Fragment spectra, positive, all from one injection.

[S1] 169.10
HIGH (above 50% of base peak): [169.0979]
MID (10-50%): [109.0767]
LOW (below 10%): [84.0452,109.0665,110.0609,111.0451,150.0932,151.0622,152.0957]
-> Fragments with one fitting formula: 111.0451 C6H7O2+. No confident formula. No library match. Retention 7.1 min.

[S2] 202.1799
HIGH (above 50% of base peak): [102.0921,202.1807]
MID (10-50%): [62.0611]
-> Fragments with one fitting formula: 62.0611 C2H8NO+. No confident formula. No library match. Retention 7.1 min.

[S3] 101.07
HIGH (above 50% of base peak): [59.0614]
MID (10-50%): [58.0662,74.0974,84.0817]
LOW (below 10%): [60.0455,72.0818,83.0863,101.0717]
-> Fragments with one fitting formula: 59.0614 C2H7N2+, 58.0662 C3H8N+. No confident formula. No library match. Retention 7.1 min.

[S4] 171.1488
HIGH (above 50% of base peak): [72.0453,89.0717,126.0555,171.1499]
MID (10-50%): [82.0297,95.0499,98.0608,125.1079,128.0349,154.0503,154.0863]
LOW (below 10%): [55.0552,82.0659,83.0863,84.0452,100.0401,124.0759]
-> Fragments with one fitting formula: 125.1079 C7H13N2+, 98.0608 C5H8NO+, 89.0717 C3H9N2O+, 84.0452 C4H6NO+, 83.0863 C6H11+, 82.0659 C5H8N+, 72.0453 C3H6NO+. No confident formula. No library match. Retention 7.1 min.

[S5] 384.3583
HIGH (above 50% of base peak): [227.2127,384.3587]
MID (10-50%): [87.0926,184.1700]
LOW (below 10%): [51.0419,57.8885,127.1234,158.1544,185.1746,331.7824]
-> Fragments with one fitting formula: 127.1234 C7H15N2+, 87.0926 C4H11N2+. No confident formula. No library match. Retention 7.2 min.

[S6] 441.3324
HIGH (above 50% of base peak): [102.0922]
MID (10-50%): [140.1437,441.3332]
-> Fragments with one fitting formula: 140.1437 C9H18N+, 102.0922 C5H12NO+. No confident formula. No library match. Retention 7.2 min.

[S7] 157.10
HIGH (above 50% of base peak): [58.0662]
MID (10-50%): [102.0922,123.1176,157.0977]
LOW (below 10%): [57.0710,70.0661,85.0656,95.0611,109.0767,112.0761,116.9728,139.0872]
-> Fragments with one fitting formula: 58.0662 C3H8N+, 57.0710 C4H9+. No confident formula. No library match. Retention 7.2 min.

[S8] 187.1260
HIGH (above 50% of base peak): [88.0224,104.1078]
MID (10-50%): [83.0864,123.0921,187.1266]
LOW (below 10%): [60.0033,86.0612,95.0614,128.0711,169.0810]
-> Fragments with one fitting formula: 95.0614 C5H7N2+, 83.0864 C6H11+. No confident formula. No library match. Retention 7.2 min.

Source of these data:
Organism or sample type: Bradyrhizobium
Mass spectrometer: Q Exactive
Preparation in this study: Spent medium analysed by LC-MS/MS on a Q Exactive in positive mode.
Sample metadata: treatment: bacterial isolate incubation in plant exudates; material: spent medium; strain: URHA0013; method: Q Exactive, positive mode, LC-MS/MS
Dataset: Avena isolates exudates uptake
Keywords: Avena, isolates, exudates, uptake
Repository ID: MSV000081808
